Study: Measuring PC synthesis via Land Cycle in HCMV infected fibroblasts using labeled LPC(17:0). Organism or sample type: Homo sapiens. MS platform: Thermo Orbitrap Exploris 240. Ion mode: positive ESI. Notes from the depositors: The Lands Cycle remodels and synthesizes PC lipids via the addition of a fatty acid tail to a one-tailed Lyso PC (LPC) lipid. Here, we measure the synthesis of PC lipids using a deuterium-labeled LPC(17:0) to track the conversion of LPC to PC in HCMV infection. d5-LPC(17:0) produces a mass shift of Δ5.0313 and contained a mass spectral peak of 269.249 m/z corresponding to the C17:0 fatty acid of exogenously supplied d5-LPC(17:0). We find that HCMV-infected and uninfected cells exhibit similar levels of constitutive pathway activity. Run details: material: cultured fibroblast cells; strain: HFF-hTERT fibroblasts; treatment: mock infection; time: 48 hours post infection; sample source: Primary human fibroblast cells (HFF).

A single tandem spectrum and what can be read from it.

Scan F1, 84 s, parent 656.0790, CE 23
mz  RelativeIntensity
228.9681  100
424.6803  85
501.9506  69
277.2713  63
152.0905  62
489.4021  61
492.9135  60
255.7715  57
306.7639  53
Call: Likely inorganic or metal-containing ion.
